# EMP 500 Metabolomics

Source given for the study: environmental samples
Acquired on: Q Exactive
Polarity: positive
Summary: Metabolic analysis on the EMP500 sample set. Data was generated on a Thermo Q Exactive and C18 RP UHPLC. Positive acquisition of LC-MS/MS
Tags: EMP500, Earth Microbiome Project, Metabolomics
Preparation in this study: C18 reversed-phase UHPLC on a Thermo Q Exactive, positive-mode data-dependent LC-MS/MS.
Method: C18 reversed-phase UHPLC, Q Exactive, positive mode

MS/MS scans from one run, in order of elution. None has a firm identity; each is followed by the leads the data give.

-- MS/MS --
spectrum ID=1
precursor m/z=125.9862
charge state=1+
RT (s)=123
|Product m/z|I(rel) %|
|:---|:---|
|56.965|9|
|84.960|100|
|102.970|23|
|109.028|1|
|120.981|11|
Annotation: Reads as calcium adduct ion (CaC3H4NO2+).

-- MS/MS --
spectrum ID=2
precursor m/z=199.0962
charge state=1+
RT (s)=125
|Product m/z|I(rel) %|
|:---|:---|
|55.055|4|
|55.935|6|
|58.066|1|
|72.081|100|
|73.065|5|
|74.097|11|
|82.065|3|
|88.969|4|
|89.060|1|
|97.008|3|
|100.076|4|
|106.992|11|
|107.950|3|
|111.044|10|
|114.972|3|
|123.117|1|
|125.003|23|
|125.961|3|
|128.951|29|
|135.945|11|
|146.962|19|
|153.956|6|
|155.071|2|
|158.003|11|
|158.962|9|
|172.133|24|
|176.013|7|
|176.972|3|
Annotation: The ion is C10H15O4+. This scan alone may not settle the call. Some main peaks are unassigned, so the spectrum may be mixed.

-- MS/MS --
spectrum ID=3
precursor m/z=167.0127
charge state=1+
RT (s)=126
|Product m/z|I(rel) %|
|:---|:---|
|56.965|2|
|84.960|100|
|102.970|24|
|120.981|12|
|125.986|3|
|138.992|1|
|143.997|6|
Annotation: Reads as calcium adduct ion (CaC5H7N2O2+).

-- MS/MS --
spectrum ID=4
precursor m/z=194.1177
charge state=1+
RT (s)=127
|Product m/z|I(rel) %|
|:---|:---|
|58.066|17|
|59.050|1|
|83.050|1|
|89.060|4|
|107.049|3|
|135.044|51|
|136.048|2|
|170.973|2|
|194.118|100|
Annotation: Ion C11H16NO2+, likely [M]+ of C11H16NO2; structure open.
Annotated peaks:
  194.118 precursor
  135.044 C8H7O2+ (loss of C3H9N)
  107.049 C7H7O+ (loss of C4H9NO)
  58.066 C3H8N+
Possible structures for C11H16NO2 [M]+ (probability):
  (4-carboxyphenyl)methyl-trimethylazanium, C[N+](C)(C)Cc1ccc(C(=O)O)cc1 0.57
  (3-carboxyphenyl)methyl-trimethylazanium, C[N+](C)(C)Cc1cccc(C(=O)O)c1 0.06
  not listed 0.37

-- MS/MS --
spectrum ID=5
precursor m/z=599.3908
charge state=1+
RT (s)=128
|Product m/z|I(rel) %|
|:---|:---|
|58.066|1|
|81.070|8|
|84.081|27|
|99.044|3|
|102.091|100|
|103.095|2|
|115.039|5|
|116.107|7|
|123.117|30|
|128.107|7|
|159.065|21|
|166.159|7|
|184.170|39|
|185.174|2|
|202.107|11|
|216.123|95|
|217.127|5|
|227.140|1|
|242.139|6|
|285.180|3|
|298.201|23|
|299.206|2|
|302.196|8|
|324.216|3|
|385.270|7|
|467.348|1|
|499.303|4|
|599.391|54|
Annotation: Formula candidates: C31H55N2O9+, score 0.56. Assuming C31H55N2O9+: main product ions: 385.270 C20H37N2O5+, 302.196 C15H28NO5+, 298.201 C16H28NO4+, 242.139 C12H20NO4+, 216.123 C10H18NO4+, 202.107 C9H16NO4+, 184.170 C11H22NO+, 166.159 C11H20N+, 159.065 C7H11O4+, 128.107 C7H14NO+, 123.117 C9H15+, 116.107 C6H14NO+, 115.039 C5H7O3+, 102.091 C5H12NO+, 84.081 C5H10N+, 81.070 C6H9+. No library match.

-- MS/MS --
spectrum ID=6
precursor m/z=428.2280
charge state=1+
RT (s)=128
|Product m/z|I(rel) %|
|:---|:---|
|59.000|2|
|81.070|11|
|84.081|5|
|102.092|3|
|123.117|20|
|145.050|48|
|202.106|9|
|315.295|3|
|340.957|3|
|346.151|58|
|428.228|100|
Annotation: Formula candidates: C21H34NO8+, score 0.84. Assuming C21H34NO8+: peaks explained: 346.151 C15H24NO8+, 145.050 C6H9O4+, 123.117 C9H15+, 81.070 C6H9+. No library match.

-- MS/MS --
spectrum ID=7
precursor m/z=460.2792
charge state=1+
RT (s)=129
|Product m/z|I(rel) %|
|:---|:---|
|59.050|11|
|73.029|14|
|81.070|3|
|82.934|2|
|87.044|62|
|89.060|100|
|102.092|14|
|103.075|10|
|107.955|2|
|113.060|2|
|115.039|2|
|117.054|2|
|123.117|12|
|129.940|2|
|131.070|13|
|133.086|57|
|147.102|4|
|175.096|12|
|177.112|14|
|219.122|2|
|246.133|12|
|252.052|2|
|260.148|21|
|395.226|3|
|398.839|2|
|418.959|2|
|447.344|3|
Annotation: Small ions: 133.086 C6H13O3+, 131.070 C6H11O3+, 123.117 C9H15+, 103.075 C5H11O2+, 102.092 C5H12NO+, 89.060 C4H9O2+, 87.044 C4H7O2+, 73.029 C3H5O2+, 59.050 C3H7O+. Commonly read as 133.086 (polyethylene glycol unit), 89.060 (polyethylene glycol unit), though other structures fit. Formula candidates: C21H44NNaO6P+, score 0.11. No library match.

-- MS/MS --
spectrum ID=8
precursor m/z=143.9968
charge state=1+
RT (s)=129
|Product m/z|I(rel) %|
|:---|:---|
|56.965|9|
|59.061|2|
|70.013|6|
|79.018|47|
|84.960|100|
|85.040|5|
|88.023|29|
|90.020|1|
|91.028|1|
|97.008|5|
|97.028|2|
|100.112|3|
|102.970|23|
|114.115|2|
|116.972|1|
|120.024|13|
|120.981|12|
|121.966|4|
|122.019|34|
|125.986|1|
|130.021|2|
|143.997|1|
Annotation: Small ions: 79.018 C5H3O+. No formula scored well. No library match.

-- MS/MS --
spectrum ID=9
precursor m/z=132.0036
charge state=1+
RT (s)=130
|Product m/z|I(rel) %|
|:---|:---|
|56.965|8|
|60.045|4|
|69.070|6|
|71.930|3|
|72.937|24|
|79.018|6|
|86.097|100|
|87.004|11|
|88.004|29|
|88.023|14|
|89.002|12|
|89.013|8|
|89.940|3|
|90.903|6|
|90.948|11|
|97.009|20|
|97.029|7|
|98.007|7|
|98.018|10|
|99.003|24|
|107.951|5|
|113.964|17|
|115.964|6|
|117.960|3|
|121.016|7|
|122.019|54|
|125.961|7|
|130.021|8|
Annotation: No formula scored well. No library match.

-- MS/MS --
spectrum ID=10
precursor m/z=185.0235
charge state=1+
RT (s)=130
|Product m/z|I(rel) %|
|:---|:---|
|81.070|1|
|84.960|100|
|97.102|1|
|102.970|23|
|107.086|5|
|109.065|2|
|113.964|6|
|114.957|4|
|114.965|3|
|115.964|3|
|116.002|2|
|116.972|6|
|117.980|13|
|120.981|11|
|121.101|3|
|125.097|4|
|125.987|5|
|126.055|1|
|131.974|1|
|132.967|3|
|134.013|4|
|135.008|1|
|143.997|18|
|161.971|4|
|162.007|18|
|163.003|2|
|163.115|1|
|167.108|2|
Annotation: Reads as inorganic or metal-containing ion.

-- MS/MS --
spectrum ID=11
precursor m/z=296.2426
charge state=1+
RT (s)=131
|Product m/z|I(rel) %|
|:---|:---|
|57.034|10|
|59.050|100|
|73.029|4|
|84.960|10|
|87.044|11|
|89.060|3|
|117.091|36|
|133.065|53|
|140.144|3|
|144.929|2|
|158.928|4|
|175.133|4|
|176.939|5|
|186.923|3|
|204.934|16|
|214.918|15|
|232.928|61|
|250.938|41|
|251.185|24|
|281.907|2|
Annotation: Ion C14H34NO5+, likely [M+NH4]+ of C14H30O5; structure open.

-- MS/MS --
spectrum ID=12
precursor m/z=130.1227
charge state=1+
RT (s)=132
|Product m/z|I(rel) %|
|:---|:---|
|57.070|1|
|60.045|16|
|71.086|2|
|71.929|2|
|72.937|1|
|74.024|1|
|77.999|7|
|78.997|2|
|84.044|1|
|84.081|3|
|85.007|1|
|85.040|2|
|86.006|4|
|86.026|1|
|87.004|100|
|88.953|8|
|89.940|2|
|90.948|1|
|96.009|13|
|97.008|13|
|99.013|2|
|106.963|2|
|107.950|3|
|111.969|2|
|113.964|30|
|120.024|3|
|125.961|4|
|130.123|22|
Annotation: Ion formula probably C7H16NO+. Some main peaks are unassigned, so the spectrum may be mixed.

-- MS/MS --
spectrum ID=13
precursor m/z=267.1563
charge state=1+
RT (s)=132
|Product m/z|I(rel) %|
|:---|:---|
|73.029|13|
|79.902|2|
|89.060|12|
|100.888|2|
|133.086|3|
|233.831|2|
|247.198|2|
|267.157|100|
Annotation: Ion formula probably C13H24NaO4+. This scan alone may not settle the call.
Annotated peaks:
  267.157 precursor
  133.086 C6H13O3+
  89.060 C4H9O2+
  73.029 C3H5O2+
Possible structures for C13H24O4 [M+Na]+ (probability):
  2-[7-(1,3-dioxolan-2-yl)heptan-2-yl]-1,3-dioxolane, CC(CCCCCC1OCCO1)C1OCCO1 0.12
  2-[7-(1,3-dioxolan-2-yl)heptyl]-1,3-dioxolane, C(CCCC1OCCO1)CCCC1OCCO1 0.04
  not listed 0.84

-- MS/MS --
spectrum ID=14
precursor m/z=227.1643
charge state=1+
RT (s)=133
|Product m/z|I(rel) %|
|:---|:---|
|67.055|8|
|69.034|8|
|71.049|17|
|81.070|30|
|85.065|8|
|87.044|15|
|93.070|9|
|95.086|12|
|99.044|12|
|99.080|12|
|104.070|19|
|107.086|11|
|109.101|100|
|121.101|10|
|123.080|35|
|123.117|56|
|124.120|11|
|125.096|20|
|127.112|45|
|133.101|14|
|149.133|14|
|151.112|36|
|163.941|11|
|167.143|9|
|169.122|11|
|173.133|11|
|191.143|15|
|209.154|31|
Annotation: Ion C13H23O3+, likely [M+H]+ of C13H22O3; structure open.
Annotated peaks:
  209.154 C13H21O2+ (loss of H2O)
  191.143 C13H19O+ (loss of 2 H2O)
  173.133 C13H17+ (loss of 3 H2O)
  169.122 C10H17O2+ (loss of C3H6O)
  167.143 C11H19O+ (loss of C2H4O2)
  151.112 C10H15O+ (loss of C3H8O2)
  149.133 C11H17+ (loss of C2H6O3)
  133.101 C10H13+ (loss of C3H10O3)
  127.112 C8H15O+
  125.096 C8H13O+
  123.117 C9H15+
  123.080 C8H11O+
  121.101 C9H13+
  109.101 C8H13+
  107.086 C8H11+
  99.080 C6H11O+
  99.044 C5H7O2+
  95.086 C7H11+
  93.070 C7H9+
  87.044 C4H7O2+
  85.065 C5H9O+
  81.070 C6H9+
  71.049 C4H7O+
  69.034 C4H5O+
  67.055 C5H7+
Possible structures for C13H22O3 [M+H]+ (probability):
  6,6-dimethyl-2,5,10-undecanetrione, CC(=O)CCCC(C)(C)C(=O)CCC(C)=O 0.15
  not listed 0.85

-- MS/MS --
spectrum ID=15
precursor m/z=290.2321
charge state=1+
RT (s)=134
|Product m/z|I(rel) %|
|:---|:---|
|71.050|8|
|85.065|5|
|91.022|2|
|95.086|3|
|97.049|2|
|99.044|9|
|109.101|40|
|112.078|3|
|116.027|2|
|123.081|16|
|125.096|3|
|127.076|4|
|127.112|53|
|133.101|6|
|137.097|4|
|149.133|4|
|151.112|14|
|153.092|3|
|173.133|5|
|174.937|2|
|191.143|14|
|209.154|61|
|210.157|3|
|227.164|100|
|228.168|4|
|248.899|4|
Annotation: Ion formula probably C15H32NO4+.
Annotated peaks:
  227.164 C13H23O3+ (loss of C2H9NO)
  209.154 C13H21O2+ (loss of C2H11NO2)
  191.143 C13H19O+ (loss of C2H13NO3)
  173.133 C13H17+
  151.112 C10H15O+
  149.133 C11H17+
  133.101 C10H13+
  127.112 C8H15O+
  127.076 C7H11O2+
  123.081 C8H11O+
  109.101 C8H13+
  99.044 C5H7O2+
  85.065 C5H9O+
  71.050 C4H7O+

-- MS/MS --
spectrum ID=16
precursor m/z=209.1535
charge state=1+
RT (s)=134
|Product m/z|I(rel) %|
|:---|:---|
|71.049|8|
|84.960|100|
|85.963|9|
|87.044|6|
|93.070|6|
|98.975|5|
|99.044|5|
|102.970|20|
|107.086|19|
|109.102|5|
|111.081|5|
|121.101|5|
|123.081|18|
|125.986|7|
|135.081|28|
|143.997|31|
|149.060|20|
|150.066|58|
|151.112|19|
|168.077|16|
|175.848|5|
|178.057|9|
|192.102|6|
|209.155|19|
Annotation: Ion C13H21O2+, likely [M+H]+ of C13H20O2; structure open. Some main peaks are unassigned, so the spectrum may be mixed.

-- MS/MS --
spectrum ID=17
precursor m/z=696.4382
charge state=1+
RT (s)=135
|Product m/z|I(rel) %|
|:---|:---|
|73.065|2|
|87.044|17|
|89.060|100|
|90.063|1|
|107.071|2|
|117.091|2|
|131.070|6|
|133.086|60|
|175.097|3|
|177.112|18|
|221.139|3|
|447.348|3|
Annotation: Likely HO-PEG15-OH, OCCOCCOCCOCCOCCOCCOCCOCCOCCOCCOCCOCCOCCOCCOCCO (C30H62O16, [M+NH4]+). Class: Organooxygen compounds.
Annotated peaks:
  177.112 C8H17O4+ from *CCOCCOCCOCCO
  133.086 C6H13O3+ from *CCOCCOCCO
  131.070 C6H11O3+
  89.060 C4H9O2+ from *CCOCCO
  87.044 C4H7O2+
Possible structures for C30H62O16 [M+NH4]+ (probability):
  HO-PEG15-OH, OCCOCCOCCOCCOCCOCCOCCOCCOCCOCCOCCOCCOCCOCCOCCO 0.89
  not listed 0.11

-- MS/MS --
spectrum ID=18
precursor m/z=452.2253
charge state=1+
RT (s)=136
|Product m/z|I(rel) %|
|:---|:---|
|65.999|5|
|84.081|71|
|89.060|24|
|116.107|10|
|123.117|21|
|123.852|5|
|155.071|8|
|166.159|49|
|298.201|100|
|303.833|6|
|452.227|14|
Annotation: Tentatively COC(=O)CCC(=O)OCCN1C(C)(C)CC(OC(=O)CCC(=O)OC)CC1(C)C (C21H35NO8, [M+Na]+).
Annotated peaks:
  452.227 precursor
  298.201 C16H28NO4+
  166.159 C11H20N+
  155.071 C8H11O3+
  123.117 C9H15+
  116.107 C6H14NO+
  89.060 C4H9O2+
  84.081 C5H10N+
Possible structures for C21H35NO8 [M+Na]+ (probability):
  COC(=O)CCC(=O)OCCN1C(C)(C)CC(OC(=O)CCC(=O)OC)CC1(C)C 0.50
  not listed 0.50

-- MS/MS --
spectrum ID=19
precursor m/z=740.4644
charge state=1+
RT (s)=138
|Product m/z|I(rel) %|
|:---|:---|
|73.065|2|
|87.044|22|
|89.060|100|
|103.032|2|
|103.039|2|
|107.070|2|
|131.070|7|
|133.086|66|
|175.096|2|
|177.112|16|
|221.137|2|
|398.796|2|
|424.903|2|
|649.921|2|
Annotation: Likely HO-PEG16-OH, OCCOCCOCCOCCOCCOCCOCCOCCOCCOCCOCCOCCOCCOCCOCCOCCO (C32H66O17, [M+NH4]+). Class: Organooxygen compounds.
Annotated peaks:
  177.112 C8H17O4+ from *CCOCCOCCOCCO
  133.086 C6H13O3+ from *CCOCCOCCO
  131.070 C6H11O3+
  89.060 C4H9O2+ from *CCOCCO
  87.044 C4H7O2+
Possible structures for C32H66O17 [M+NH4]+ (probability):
  HO-PEG16-OH, OCCOCCOCCOCCOCCOCCOCCOCCOCCOCCOCCOCCOCCOCCOCCOCCO 0.84
  not listed 0.16
